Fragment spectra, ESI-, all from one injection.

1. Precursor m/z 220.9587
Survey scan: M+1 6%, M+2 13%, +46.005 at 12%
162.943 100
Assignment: Ion formula C8H5Cl2O3-; adduct and structure open. What was isolated is the M+2 isotope of that ion. RT 496 s. CE 35.

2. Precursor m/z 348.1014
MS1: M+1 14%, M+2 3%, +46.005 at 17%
207.054 100
304.128 80 C15H18N3O4- (CS lost)
Assignment: Tentatively Ampicillin, CC1(C)SC2C(NC(=O)C(N)c3ccccc3)C(=O)N2C1C(=O)O or a related isomer (C16H19N3O4S, [M-H]-). Confidence 0.64. RT 513 s. CE 35.
Ranked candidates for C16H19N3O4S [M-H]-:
Ampicillin, CC1(C)SC2C(NC(=O)C(N)c3ccccc3)C(=O)N2C1C(=O)O: 45%
none of these: 55%

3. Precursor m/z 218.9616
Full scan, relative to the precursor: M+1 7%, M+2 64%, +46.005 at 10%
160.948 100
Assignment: Ion formula C8H5Cl2O3-; adduct and structure open. This scan alone may not settle the call. Some main peaks are unassigned, so the spectrum may be mixed. RT 497 s. CE 35.

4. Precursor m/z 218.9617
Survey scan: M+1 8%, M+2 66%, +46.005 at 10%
160.955 100 C6H3Cl2O- (C2H2O2 lost)
173.077 4
Assignment: [M-H]- of C8H6Cl2O3; best candidate, uncertain: 2,4-Dichlorophenoxyacetic acid, O=C(O)COc1ccc(Cl)cc1Cl. This scan alone may not settle the call. Confidence 0.60. RT 504 s. CE 35.
Ranked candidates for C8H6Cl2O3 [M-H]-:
2,4-Dichlorophenoxyacetic acid, O=C(O)COc1ccc(Cl)cc1Cl: 60%
none of these: 40%

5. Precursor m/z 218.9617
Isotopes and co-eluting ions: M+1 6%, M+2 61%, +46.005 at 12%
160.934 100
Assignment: Ion formula C8H5Cl2O3-; adduct and structure open. This scan alone may not settle the call. Some main peaks are unassigned, so the spectrum may be mixed. RT 506 s. CE 35.

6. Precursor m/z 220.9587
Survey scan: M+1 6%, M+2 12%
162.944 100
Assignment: Ion formula C8H5Cl2O3-; adduct and structure open. What was isolated is the M+2 isotope of that ion. RT 508 s. CE 35.

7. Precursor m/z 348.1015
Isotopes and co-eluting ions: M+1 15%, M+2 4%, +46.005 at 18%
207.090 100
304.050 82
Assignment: Tentatively Ampicillin, CC1(C)SC2C(NC(=O)C(N)c3ccccc3)C(=O)N2C1C(=O)O or a related isomer (C16H19N3O4S, [M-H]-). This scan alone may not settle the call. Confidence 0.68. RT 505 s. CE 35.
Ranked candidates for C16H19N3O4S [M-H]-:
Ampicillin, CC1(C)SC2C(NC(=O)C(N)c3ccccc3)C(=O)N2C1C(=O)O: 68%
Penicillin T, CC1(C)SC2C(NC(=O)Cc3ccc(N)cc3)C(=O)N2C1C(=O)O: 3%
none of these: 29%

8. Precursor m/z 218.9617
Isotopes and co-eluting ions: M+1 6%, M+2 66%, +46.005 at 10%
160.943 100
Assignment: Ion formula probably C8H5Cl2O3-. This scan alone may not settle the call. Some main peaks are unassigned, so the spectrum may be mixed. RT 499 s. CE 35.

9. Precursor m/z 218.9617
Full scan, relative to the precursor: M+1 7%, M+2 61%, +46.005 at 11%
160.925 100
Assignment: Ion formula probably C8H5Cl2O3-. This scan alone may not settle the call. Some main peaks are unassigned, so the spectrum may be mixed. RT 511 s. CE 35.

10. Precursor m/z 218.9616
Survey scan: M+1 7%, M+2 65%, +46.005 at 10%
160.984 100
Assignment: Ion formula probably C8H5Cl2O3-. This scan alone may not settle the call. Some main peaks are unassigned, so the spectrum may be mixed. RT 508 s. CE 35.

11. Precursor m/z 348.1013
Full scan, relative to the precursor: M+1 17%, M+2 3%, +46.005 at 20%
207.025 100 C9H7N2O2S- (C7H11NO2 lost)
304.027 83
Assignment: Tentatively Ampicillin, CC1(C)SC2C(NC(=O)C(N)c3ccccc3)C(=O)N2C1C(=O)O or a related isomer (C16H19N3O4S, [M-H]-). This scan alone may not settle the call. Confidence 0.68. RT 508 s. CE 35.
Ranked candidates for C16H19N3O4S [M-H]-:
Ampicillin, CC1(C)SC2C(NC(=O)C(N)c3ccccc3)C(=O)N2C1C(=O)O: 68%
Penicillin T, CC1(C)SC2C(NC(=O)Cc3ccc(N)cc3)C(=O)N2C1C(=O)O: 3%
none of these: 29%

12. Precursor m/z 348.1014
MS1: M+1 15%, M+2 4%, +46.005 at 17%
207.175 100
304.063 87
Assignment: Ion formula probably C16H18N3O4S-. This scan alone may not settle the call. Some main peaks are unassigned, so the spectrum may be mixed. RT 499 s. CE 35.

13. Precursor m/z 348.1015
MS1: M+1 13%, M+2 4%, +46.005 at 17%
207.077 100 C10H11N2O3- (C6H7NOS lost)
304.053 82
Assignment: Tentatively Ampicillin, CC1(C)SC2C(NC(=O)C(N)c3ccccc3)C(=O)N2C1C(=O)O or a related isomer (C16H19N3O4S, [M-H]-). This scan alone may not settle the call. Confidence 0.68. RT 503 s. CE 35.
Ranked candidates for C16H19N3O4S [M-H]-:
Ampicillin, CC1(C)SC2C(NC(=O)C(N)c3ccccc3)C(=O)N2C1C(=O)O: 68%
Penicillin T, CC1(C)SC2C(NC(=O)Cc3ccc(N)cc3)C(=O)N2C1C(=O)O: 3%
none of these: 29%

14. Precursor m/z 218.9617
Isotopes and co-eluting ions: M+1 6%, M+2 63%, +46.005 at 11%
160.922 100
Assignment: Ion formula probably C8H5Cl2O3-. This scan alone may not settle the call. Some main peaks are unassigned, so the spectrum may be mixed. RT 501 s. CE 35.

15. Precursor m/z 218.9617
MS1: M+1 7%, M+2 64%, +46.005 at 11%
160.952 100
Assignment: Likely inorganic or metal-containing ion. Confidence 0.80. RT 510 s. CE 35.

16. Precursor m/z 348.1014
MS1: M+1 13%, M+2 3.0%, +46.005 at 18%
207.078 100 C10H11N2O3- (C6H7NOS lost)
304.068 82 C15H14NO4S- (CH4N2 lost)
Assignment: Tentatively Ampicillin, CC1(C)SC2C(NC(=O)C(N)c3ccccc3)C(=O)N2C1C(=O)O or a related isomer (C16H19N3O4S, [M-H]-). This scan alone may not settle the call. Confidence 0.68. RT 506 s. CE 35.
Ranked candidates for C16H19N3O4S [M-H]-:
Ampicillin, CC1(C)SC2C(NC(=O)C(N)c3ccccc3)C(=O)N2C1C(=O)O: 68%
Penicillin T, CC1(C)SC2C(NC(=O)Cc3ccc(N)cc3)C(=O)N2C1C(=O)O: 3%
none of these: 29%

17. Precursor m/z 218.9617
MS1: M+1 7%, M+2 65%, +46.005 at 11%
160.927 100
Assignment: Ion formula probably C8H5Cl2O3-. This scan alone may not settle the call. Some main peaks are unassigned, so the spectrum may be mixed. RT 502 s. CE 35.

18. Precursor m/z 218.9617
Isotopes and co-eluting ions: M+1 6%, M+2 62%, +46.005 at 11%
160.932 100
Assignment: Ion formula C8H5Cl2O3-; adduct and structure open. This scan alone may not settle the call. Some main peaks are unassigned, so the spectrum may be mixed. RT 513 s. CE 35.

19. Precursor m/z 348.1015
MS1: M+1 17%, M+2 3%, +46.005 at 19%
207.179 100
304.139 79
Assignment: Ion formula probably C16H18N3O4S-. This scan alone may not settle the call. Some main peaks are unassigned, so the spectrum may be mixed. RT 501 s. CE 35.

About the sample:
Listed for the study as a whole: Jatropha curcas, blank sample
Instrument: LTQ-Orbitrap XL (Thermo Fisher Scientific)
Sample metadata: isolate: KDRI2022_SE15_JC0003; dev stage: stage 3; organism: Jatropha curcas; tissue: fruit
Study: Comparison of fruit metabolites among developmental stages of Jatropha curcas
